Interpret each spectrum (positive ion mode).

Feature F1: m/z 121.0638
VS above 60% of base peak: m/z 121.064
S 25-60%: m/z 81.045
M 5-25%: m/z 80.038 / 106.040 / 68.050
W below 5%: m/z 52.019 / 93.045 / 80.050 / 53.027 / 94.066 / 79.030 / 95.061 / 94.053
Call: Low-mass fragments fit 81.045 C4H5N2+, 80.050 C5H6N+, 68.050 C4H6N+, 52.019 C3H2N+. Formula: undetermined. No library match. It comes off at 484 s.

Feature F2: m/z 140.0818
VS above 60% of base peak: m/z 98.072 [C4H8N3+ (loss of C2H2O)]
S 25-60%: m/z 116.972 / 140.082 [precursor] / 122.071 [C6H8N3+ (loss of H2O)]
M 5-25%: m/z 99.056 [C4H7N2O+ (loss of C2H3N)] / 123.092 / 82.066 [C5H8N+ (loss of CH2N2O)] / 56.050 [C3H6N+ (loss of C3H4N2O)] / 57.936 / 99.092 / 97.076 [C5H9N2+ (loss of HNCO)] / 123.056 [C6H7N2O+ (loss of NH3)] / 58.066 [C3H8N+ (loss of C3H2N2O)] / 71.061 [C3H7N2+ (loss of C3H3NO)]
W below 5%: m/z 81.045 [C4H5N2+ (loss of C2H5NO)] / 58.030 [C2H4NO+ (loss of C4H6N2)] / 57.046 [C2H5N2+ (loss of C4H5NO)] / 95.061 [C5H7N2+ (loss of CH3NO)] / 112.087 [C5H10N3+ (loss of CO)] / 72.045 [C3H6NO+ (loss of C3H4N2)] / 111.092 / 86.084 / 59.061 / 70.066 / 96.081 / 100.064 / 98.097 / 68.050 / 77.965
Call: Likely formula C6H9N3O ([M+H]+, ion C6H10N3O+). It comes off at 490 s.

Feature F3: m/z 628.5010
VS above 60% of base peak: m/z 89.060 [C4H9O2+]
S 25-60%: m/z 133.086 [C6H13O3+] / 415.254 [C18H39O10+]
M 5-25%: m/z 628.504 [precursor] / 177.113 [C8H17O4+] / 87.045 [C4H7O2+] / 312.961
W below 5%: m/z 237.923 / 130.884 / 391.928 / 155.055 [C4H11O6+] / 107.071 / 227.998
Call: Tentatively CCCCCCCCCCCCCCOCCOCCOCCOCCOCCOCCOCCOCCOCCO or a related isomer (C32H66O10, [M+NH4]+). It comes off at 485 s.
Possible structures for C32H66O10 [M+NH4]+ (probability): CCCCCCCCCCCCCCOCCOCCOCCOCCOCCOCCOCCOCCOCCO 0.65; none of these 0.35

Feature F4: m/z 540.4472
VS above 60% of base peak: m/z 89.060
S 25-60%: m/z 327.201 [C14H31O8+] / 133.086
M 5-25%: m/z 540.448 [precursor] / 177.112
W below 5%: m/z 107.070 [C4H11O3+] / 87.045 [C4H7O2+] / 103.039 [C4H7O3+] / 283.174 / 341.181 / 71.086 / 523.419 / 327.162 / 213.080
Call: Tentatively CCCCCCCCCCCCCCOCCOCCOCCOCCOCCOCCOCCO or a related isomer (C28H58O8, [M+NH4]+). It comes off at 484 s.
Possible structures for C28H58O8 [M+NH4]+ (probability): CCCCCCCCCCCCCCOCCOCCOCCOCCOCCOCCOCCO 0.61; none of these 0.39

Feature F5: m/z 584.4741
VS above 60% of base peak: m/z 89.060 [C4H9O2+]
S 25-60%: m/z 371.227 [C16H35O9+] / 133.086 [C6H13O3+]
M 5-25%: m/z 584.476 [precursor] / 177.112 [C8H17O4+] / 87.045 [C4H7O2+]
W below 5%: m/z 332.150 / 472.272
Call: Tentatively CCCCCCCCCCCCCCOCCOCCOCCOCCOCCOCCOCCOCCO or a related isomer (C30H62O9, [M+NH4]+). It comes off at 486 s.
Possible structures for C30H62O9 [M+NH4]+ (probability): CCCCCCCCCCCCCCOCCOCCOCCOCCOCCOCCOCCOCCO 0.60; none of these 0.40

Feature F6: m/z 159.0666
VS above 60% of base peak: m/z 66.035 [C4H4N+ (loss of C4H3N3)] / 159.067 [precursor] / 118.040 [C6H4N3+ (loss of C2H3N)]
S 25-60%: m/z 100.076 / 136.051
M 5-25%: m/z 90.977 / 77.014 [C4HN2+ (loss of C4H6N2)] / 67.030 [C3H3N2+ (loss of C5H4N2)] / 132.056 [C7H6N3+ (loss of HCN)] / 109.040 / 113.116 / 72.082 / 56.050 / 103.095 / 72.045 / 87.100 / 112.112 / 89.997
W below 5%: m/z 114.092
Call: Best ion formula, uncertain: C8H7N4+. It comes off at 485 s.

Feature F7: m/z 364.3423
VS above 60% of base peak: m/z 151.096 [C6H15O4+] / 89.060
M 5-25%: m/z 133.085 / 107.071 [C4H11O3+] / 71.086 [C5H11+] / 285.271 / 144.155
W below 5%: m/z 215.790 / 50.067
Call: Tentatively 2-[2-(2-tetradecoxyethoxy)ethoxy]ethanol, CCCCCCCCCCCCCCOCCOCCOCCO or a related isomer (C20H42O4, [M+NH4]+). It comes off at 487 s.
Possible structures for C20H42O4 [M+NH4]+ (probability): 2-[2-(2-tetradecoxyethoxy)ethoxy]ethanol, CCCCCCCCCCCCCCOCCOCCOCCO 0.59; none of these 0.41

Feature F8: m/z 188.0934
VS above 60% of base peak: m/z 165.008 / 106.053 [C6H6N2+•]
S 25-60%: m/z 147.079 [C8H9N3+•] / 123.982 / 147.067 [C7H7N4+ (loss of C2H3N)] / 107.061 [C6H7N2+ (loss of C3H3N3)]
M 5-25%: m/z 188.092 [precursor] / 121.966 / 65.027 [C4H3N+•] / 123.965 / 146.998 / 62.930 / 120.056 [C6H6N3+ (loss of C3H4N2)] / 122.071 [C6H8N3+ (loss of C3H2N2)] / 148.087 [C8H10N3+ (loss of CN2)] / 161.083 [C8H9N4+ (loss of HCN)] / 165.077 / 175.004
W below 5%: m/z 66.035 [C4H4N+] / 146.071 [C8H8N3+ (loss of CH2N2)] / 105.045 / 105.972 / 173.083 / 148.075 / 81.045 / 64.928 / 146.980 / 92.997
Call: Best ion formula, uncertain: C9H10N5+. This spectrum alone may not be enough to confirm it. It comes off at 485 s.

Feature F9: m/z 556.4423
VS above 60% of base peak: m/z 89.060 [C4H9O2+]
S 25-60%: m/z 371.227 [C16H35O9+] / 133.086 [C6H13O3+]
M 5-25%: m/z 556.440 [precursor] / 177.112 [C8H17O4+]
W below 5%: m/z 107.071 [C4H11O3+] / 87.044 [C4H7O2+] / 539.415 / 327.201 / 221.138 / 239.148 / 283.175 / 71.086 / 73.065 / 57.071 / 278.922 / 137.994
Call: [M+NH4]+ of C28H58O9; probably Octaethylene glycol monododecyl ether, CCCCCCCCCCCCOCCOCCOCCOCCOCCOCCOCCOCCO or a near isomer. It comes off at 487 s.
Possible structures for C28H58O9 [M+NH4]+ (probability): Octaethylene glycol monododecyl ether, CCCCCCCCCCCCOCCOCCOCCOCCOCCOCCOCCOCCO 0.74; none of these 0.26

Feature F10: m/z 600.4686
VS above 60% of base peak: m/z 89.060 [C4H9O2+]
S 25-60%: m/z 133.086 [C6H13O3+] / 415.254 [C18H39O10+]
M 5-25%: m/z 600.470 [precursor] / 177.112 [C8H17O4+] / 87.044 [C4H7O2+]
W below 5%: m/z 107.071 [C4H11O3+] / 583.441 / 327.201 / 131.070 / 283.175 / 73.066 / 512.142 / 325.265 / 371.227 / 182.882 / 224.166
Call: [M+NH4]+ of C30H62O10; probably Polidocanol, CCCCCCCCCCCCOCCOCCOCCOCCOCCOCCOCCOCCOCCO or a near isomer. It comes off at 485 s.
Possible structures for C30H62O10 [M+NH4]+ (probability): Polidocanol, CCCCCCCCCCCCOCCOCCOCCOCCOCCOCCOCCOCCOCCO 0.85; none of these 0.15

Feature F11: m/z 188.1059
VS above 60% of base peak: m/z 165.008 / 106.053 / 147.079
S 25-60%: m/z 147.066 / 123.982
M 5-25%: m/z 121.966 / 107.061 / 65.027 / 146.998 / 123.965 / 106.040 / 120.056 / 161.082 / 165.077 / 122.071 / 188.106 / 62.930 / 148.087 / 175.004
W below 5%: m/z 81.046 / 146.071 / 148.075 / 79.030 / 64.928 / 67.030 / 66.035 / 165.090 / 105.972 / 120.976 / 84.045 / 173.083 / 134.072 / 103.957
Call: Low-mass fragments fit 148.087 C8H10N3+. Formula: undetermined. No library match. It comes off at 486 s.

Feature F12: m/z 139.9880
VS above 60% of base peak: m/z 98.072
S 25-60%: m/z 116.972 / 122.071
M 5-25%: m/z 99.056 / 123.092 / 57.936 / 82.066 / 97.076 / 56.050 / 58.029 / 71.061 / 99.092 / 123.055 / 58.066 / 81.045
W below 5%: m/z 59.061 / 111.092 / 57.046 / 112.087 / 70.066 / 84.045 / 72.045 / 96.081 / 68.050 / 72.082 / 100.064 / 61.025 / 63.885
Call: Formula: undetermined. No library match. It comes off at 490 s.

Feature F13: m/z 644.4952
VS above 60% of base peak: m/z 89.060 [C4H9O2+]
S 25-60%: m/z 133.086 [C6H13O3+] / 459.280 [C20H43O11+]
M 5-25%: m/z 644.493 [precursor] / 87.045 [C4H7O2+] / 177.112 [C8H17O4+] / 449.060 / 414.448
Call: Likely formula C32H66O11 ([M+NH4]+, ion C32H70NO11+). It comes off at 485 s.
Possible structures for C32H66O11 [M+NH4]+ (probability): CCCCCCCCCCCCOCCOCCOCCOCCOCCOCCOCCOCCOCCOCCO 0.37; CC(C)CC(C)CC(CC(C)C)OCCOCCOCCOCCOCCOCCOCCOCCOCCOCCO 0.06; CCCCCCCCCCC(C)OCCOCCOCCOCCOCCOCCOCCOCCOCCOCCO (in silico) 0.04; none of these 0.53

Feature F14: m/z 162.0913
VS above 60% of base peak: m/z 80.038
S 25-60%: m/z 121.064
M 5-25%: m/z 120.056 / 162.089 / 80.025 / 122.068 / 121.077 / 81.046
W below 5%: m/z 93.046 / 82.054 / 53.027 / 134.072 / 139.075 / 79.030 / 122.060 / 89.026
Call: Best ion formula, uncertain: C10H12NO+. This spectrum alone may not be enough to confirm it. It comes off at 488 s.

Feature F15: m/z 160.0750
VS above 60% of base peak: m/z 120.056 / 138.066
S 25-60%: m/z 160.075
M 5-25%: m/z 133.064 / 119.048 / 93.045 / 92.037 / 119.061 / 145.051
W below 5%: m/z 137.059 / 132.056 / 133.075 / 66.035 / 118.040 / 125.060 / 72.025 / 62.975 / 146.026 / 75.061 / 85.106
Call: Neutral losses: HCN to 133.064. Low-mass fragments fit 119.061 C7H7N2+. Formula: undetermined. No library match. It comes off at 489 s.

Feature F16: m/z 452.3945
VS above 60% of base peak: m/z 89.060 / 239.149 [C10H23O6+]
S 25-60%: m/z 133.086
M 5-25%: m/z 177.113
W below 5%: m/z 197.190 [C13H25O+] / 151.097 [C6H15O4+] / 107.071 / 87.045 / 155.070 / 103.040 / 195.123 / 253.128 / 435.370 / 57.071 / 71.086 / 399.365 / 317.197 / 73.029 / 372.653 / 95.086 / 87.050 / 239.245 / 59.050 / 67.055
Call: [M+NH4]+ of C24H50O6; probably CCCCCCCCCCCCCCOCCOCCOCCOCCOCCO or a near isomer. It comes off at 486 s.
Possible structures for C24H50O6 [M+NH4]+ (probability): CCCCCCCCCCCCCCOCCOCCOCCOCCOCCO 0.75; none of these 0.25

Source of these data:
Source: Solanum tuberosum
Instrument: Orbitrap
Extract: methanol with 1% acetic acid
Material: tuber skin (periderm)
Tags: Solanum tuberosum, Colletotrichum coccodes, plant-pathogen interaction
